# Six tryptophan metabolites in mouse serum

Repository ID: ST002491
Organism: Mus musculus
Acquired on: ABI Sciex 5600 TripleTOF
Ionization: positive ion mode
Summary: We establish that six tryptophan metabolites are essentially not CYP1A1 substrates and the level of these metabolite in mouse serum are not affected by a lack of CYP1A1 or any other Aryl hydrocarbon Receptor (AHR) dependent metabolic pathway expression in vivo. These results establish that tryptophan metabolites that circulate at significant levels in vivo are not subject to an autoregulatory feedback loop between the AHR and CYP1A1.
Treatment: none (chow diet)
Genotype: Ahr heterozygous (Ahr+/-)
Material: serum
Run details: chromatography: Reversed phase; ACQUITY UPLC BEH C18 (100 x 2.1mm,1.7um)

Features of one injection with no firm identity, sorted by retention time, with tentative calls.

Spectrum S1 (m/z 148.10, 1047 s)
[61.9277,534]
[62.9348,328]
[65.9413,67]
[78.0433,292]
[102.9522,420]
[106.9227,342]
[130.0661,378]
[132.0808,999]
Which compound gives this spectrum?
Likely inorganic or metal-containing ion. This scan alone may not settle the call. Estimated probability 0.78.

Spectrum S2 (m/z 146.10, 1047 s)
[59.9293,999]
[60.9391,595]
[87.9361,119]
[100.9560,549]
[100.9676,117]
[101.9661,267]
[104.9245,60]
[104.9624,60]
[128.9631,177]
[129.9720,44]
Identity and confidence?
Likely inorganic or metal-containing ion. Estimated probability 0.80.

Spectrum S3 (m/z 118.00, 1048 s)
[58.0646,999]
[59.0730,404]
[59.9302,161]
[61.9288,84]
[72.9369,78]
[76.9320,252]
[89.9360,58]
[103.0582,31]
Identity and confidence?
Likely inorganic or metal-containing ion. This scan alone may not settle the call. Estimated probability 0.78.

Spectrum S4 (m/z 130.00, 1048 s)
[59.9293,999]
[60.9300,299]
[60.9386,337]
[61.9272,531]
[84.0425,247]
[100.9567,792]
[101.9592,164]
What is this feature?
Likely inorganic or metal-containing ion. Estimated probability 0.80.

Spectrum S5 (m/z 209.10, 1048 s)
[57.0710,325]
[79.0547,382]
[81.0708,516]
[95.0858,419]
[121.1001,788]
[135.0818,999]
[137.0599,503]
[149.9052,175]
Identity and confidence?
Likely inorganic or metal-containing ion. This scan alone may not settle the call. Estimated probability 0.78.

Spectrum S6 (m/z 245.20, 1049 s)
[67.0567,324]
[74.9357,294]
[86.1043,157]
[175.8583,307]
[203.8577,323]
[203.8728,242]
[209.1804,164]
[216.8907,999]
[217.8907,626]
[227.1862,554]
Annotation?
Likely inorganic or metal-containing ion. This scan alone may not settle the call. Estimated probability 0.78.

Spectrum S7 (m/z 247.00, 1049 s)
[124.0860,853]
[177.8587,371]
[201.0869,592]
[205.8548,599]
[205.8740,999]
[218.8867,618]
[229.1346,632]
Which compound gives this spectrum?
Likely inorganic or metal-containing ion. Estimated probability 0.80.

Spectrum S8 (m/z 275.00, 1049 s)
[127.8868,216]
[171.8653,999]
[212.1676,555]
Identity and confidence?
Likely inorganic or metal-containing ion. This scan alone may not settle the call. Estimated probability 0.78.

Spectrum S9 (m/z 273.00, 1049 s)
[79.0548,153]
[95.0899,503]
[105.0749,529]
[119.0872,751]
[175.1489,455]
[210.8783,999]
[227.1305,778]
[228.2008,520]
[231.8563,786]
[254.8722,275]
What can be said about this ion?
Likely inorganic or metal-containing ion. This scan alone may not settle the call. Estimated probability 0.78.

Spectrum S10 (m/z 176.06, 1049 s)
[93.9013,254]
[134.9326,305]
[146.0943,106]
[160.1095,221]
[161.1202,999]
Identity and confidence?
Likely inorganic or metal-containing ion. This scan alone may not settle the call. Estimated probability 0.78.

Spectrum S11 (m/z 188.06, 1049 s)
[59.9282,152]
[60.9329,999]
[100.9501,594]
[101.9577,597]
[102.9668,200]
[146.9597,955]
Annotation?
Likely inorganic or metal-containing ion. This scan alone may not settle the call. Estimated probability 0.78.

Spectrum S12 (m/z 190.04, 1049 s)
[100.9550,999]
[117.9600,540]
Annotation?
Likely inorganic or metal-containing ion. This scan alone may not settle the call. Estimated probability 0.78.

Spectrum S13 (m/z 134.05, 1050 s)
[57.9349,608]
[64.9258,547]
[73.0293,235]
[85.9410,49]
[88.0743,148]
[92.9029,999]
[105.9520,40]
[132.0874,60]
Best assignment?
Likely inorganic or metal-containing ion. Estimated probability 0.80.

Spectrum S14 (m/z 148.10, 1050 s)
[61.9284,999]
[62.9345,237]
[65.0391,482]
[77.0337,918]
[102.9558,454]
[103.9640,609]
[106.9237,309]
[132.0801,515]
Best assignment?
Likely inorganic or metal-containing ion. This scan alone may not settle the call. Estimated probability 0.78.

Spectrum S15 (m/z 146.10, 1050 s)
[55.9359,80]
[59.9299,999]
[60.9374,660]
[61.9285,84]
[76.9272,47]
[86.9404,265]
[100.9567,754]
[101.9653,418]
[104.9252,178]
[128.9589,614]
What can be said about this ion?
Likely inorganic or metal-containing ion. Estimated probability 0.80.

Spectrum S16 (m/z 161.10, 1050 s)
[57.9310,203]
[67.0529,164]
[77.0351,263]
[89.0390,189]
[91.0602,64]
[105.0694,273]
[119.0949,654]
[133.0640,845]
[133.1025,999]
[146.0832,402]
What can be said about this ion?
Unassigned. The spectrum may be mixed.

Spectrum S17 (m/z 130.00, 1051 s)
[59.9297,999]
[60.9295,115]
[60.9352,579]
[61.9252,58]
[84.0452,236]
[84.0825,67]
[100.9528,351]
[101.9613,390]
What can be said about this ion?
Likely inorganic or metal-containing ion. Estimated probability 0.80.

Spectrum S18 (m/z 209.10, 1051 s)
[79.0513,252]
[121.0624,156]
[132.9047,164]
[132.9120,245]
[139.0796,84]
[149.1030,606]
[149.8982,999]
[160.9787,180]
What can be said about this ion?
Likely inorganic or metal-containing ion. This scan alone may not settle the call. Estimated probability 0.78.

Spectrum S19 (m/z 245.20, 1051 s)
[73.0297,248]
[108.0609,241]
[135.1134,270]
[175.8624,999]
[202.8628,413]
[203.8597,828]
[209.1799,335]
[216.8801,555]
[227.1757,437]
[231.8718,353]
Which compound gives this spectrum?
Likely inorganic or metal-containing ion. This scan alone may not settle the call. Estimated probability 0.78.

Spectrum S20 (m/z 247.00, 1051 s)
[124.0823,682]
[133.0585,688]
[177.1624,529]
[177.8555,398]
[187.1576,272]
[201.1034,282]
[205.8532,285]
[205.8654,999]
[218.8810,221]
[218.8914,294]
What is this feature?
Likely inorganic or metal-containing ion. This scan alone may not settle the call. Estimated probability 0.78.

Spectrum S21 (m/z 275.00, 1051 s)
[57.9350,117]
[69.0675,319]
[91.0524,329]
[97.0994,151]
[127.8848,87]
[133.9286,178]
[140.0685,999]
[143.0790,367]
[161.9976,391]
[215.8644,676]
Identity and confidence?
Likely inorganic or metal-containing ion. This scan alone may not settle the call. Estimated probability 0.78.

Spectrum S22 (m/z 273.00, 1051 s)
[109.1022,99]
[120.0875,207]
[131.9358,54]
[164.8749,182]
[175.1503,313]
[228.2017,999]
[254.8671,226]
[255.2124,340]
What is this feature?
Likely inorganic or metal-containing ion. This scan alone may not settle the call. Estimated probability 0.78.

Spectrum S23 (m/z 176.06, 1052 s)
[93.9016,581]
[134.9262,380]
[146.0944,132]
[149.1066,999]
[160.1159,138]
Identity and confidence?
Likely inorganic or metal-containing ion. This scan alone may not settle the call. Estimated probability 0.78.

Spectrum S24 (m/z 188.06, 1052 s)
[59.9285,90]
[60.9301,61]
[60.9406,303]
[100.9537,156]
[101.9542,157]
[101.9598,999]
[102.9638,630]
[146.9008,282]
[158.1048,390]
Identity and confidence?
Likely inorganic or metal-containing ion. This scan alone may not settle the call. Estimated probability 0.78.

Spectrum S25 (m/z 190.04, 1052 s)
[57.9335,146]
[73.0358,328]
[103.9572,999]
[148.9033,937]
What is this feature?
Likely inorganic or metal-containing ion. This scan alone may not settle the call. Estimated probability 0.78.

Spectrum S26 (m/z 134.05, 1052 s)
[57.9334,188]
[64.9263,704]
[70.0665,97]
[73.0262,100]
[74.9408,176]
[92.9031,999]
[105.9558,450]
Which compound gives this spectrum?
Likely inorganic or metal-containing ion. Estimated probability 0.80.

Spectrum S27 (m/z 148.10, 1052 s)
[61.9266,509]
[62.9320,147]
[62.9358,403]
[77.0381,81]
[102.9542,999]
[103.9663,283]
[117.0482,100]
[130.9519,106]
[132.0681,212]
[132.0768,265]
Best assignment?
Likely inorganic or metal-containing ion. Estimated probability 0.80.

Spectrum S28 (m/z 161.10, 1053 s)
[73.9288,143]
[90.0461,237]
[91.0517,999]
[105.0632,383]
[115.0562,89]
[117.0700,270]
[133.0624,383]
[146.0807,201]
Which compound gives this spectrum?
No confident match or formula. The spectrum may be mixed.

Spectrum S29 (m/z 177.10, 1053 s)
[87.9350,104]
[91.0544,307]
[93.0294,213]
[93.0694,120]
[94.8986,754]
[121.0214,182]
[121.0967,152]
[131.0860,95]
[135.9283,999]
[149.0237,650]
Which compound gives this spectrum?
Not annotated.

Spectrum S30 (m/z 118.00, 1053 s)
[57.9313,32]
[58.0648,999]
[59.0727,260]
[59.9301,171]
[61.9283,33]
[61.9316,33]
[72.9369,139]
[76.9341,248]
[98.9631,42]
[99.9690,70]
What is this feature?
Likely inorganic or metal-containing ion. This scan alone may not settle the call. Estimated probability 0.78.

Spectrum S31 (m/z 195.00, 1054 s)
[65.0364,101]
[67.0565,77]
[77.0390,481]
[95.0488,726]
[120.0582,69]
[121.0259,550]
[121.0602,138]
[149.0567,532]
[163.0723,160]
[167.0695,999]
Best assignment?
Unassigned.

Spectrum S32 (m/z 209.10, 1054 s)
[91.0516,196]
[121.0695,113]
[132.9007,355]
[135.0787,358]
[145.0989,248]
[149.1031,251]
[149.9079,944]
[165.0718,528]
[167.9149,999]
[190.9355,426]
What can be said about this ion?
Likely inorganic or metal-containing ion. This scan alone may not settle the call. Estimated probability 0.78.

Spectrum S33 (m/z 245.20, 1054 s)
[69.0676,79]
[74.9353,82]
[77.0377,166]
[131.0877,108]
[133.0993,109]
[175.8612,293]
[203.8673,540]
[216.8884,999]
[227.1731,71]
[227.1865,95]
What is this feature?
Likely inorganic or metal-containing ion. Estimated probability 0.80.

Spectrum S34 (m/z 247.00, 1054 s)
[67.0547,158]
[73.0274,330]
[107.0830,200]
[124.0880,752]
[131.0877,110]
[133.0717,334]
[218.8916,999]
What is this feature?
Likely inorganic or metal-containing ion. This scan alone may not settle the call. Estimated probability 0.78.
